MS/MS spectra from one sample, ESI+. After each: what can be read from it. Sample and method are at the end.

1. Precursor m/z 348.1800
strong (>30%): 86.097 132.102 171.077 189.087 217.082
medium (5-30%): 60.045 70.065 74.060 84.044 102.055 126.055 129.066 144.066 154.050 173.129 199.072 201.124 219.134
Fragments with one fitting formula: 144.066 C6H10NO3+, 102.055 C4H8NO2+, 86.097 C5H12N+, 84.044 C4H6NO+, 74.060 C3H8NO+, 70.065 C4H8N+, 60.045 C2H6NO+. Commonly read as 86.097 (leucine or isoleucine immonium), though other structures fit. No confident formula. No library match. RT = 1.0 min

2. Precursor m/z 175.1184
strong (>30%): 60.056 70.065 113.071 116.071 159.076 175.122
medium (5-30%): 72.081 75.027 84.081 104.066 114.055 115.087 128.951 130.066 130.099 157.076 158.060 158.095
[M+H]+ of C6H14N4O2, probably Arginine, NC(N)=NCCCC(N)C(=O)O. (p = 0.70). RT = 1.0 min.
Annotated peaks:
70.065 C4H8N+
72.081 C4H10N+
84.081 C5H10N+ (loss of CH5N3O2)
113.071 C5H9N2O+ (loss of CH6N2O)
114.055 C5H8NO2+ (loss of CH7N3)
115.087 C5H11N2O+ (loss of CH4N2O)
116.071 C5H10NO2+ from *CCCC(N)C(=O)O
Candidates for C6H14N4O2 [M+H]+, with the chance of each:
Arginine, NC(N)=NCCCC(N)C(=O)O: 0.70
other: 0.30

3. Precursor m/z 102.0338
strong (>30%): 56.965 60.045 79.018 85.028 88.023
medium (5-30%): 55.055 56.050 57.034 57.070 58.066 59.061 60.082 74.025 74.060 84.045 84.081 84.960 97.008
No confident formula. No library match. RT = 1.1 min

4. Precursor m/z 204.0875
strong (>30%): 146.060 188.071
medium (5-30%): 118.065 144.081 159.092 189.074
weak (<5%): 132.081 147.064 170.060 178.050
Best ion formula, uncertain: C8H14NO5+. A better scan would help confirm this. Much of the strong signal is not assigned to this ion. RT = 1.1 min

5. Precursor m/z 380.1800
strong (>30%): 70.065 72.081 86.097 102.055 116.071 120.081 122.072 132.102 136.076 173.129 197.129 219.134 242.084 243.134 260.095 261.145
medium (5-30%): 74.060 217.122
Best ion formula, uncertain: C18H26N3O6+. A better scan would help confirm this. (p = 0.87). RT = 1.1 min.
Annotated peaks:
70.065 C4H8N+
72.081 C4H10N+
74.060 C3H8NO+
86.097 C5H12N+
102.055 C4H8NO2+
116.071 C5H10NO2+
120.081 C8H10N+
122.072 C6H8N3+
132.102 C6H14NO2+
136.076 C8H10NO+
173.129 C8H17N2O2+
197.129 C10H17N2O2+
217.122 C14H17O2+
219.134 C9H19N2O4+
243.134 C11H19N2O4+
261.145 C11H21N2O5+

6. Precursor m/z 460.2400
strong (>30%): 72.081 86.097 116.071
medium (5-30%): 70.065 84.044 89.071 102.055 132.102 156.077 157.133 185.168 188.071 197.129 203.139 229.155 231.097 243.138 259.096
C19H34N5O8+; most likely C19H33N5O8 as [M+H]+. No structure assigned. A better scan would help confirm this. (p = 0.81). RT = 1.1 min.
Annotated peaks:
70.065 C4H8N+
72.081 C4H10N+
84.044 C4H6NO+
86.097 C5H12N+
89.071 C3H9N2O+
102.055 C4H8NO2+
116.071 C5H10NO2+
132.102 C6H14NO2+
156.077 C6H10N3O2+
157.133 C8H17N2O+
188.071 C11H10NO2+
197.129 C10H17N2O2+
203.139 C9H19N2O3+
229.155 C11H21N2O3+
231.097 C9H15N2O5+
243.138 C16H19O2+

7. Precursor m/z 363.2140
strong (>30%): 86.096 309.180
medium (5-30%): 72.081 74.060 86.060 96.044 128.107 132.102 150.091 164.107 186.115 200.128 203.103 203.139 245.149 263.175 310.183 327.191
C16H31N2O7+; most likely C16H30N2O7 as [M+H]+. No structure assigned. (p = 0.85). RT = 1.1 min.
Annotated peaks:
72.081 C4H10N+
74.060 C3H8NO+
86.060 C4H8NO+
86.096 C5H12N+
96.044 C5H6NO+
128.107 C7H14NO+
132.102 C6H14NO2+
150.091 C9H12NO+
164.107 C10H14NO+
200.128 C10H18NO3+
203.103 C8H15N2O4+
203.139 C9H19N2O3+
245.149 C11H21N2O4+
263.175 C15H23N2O2+
309.180 C16H25N2O4+ (loss of 3 H2O)
327.191 C16H27N2O5+ (loss of 2 H2O)

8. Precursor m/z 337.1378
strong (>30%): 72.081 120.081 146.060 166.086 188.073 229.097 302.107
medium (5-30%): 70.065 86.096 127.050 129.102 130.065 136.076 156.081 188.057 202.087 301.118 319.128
C16H21N2O6+; most likely C16H20N2O6 as [M+H]+. No structure assigned. A better scan would help confirm this. (p = 0.84). RT = 1.2 min.
Annotated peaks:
70.065 C4H8N+
72.081 C4H10N+
86.096 C5H12N+
120.081 C8H10N+
127.050 C5H7N2O2+
129.102 C6H13N2O+
130.065 C9H8N+
136.076 C8H10NO+
146.060 C9H8NO+
156.081 C11H10N+
166.086 C9H12NO2+
188.057 C7H10NO5+
202.087 C12H12NO2+
229.097 C13H13N2O2+
301.118 C16H17N2O4+ (loss of 2 H2O)
319.128 C16H19N2O5+ (loss of H2O)

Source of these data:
Organism or sample type: Mus musculus
MS platform: Q Exactive
Preparation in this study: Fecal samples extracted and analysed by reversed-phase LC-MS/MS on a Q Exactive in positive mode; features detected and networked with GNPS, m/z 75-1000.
Method: RPLC positive mode Q Exactive
Medium: high-fat diet
Genotype: Ldlr knockout
Health: obstructive sleep apnea model
Material: feces
Treatment: intermittent hypoxia and hypercapnia
Time: age 14.5 weeks
Data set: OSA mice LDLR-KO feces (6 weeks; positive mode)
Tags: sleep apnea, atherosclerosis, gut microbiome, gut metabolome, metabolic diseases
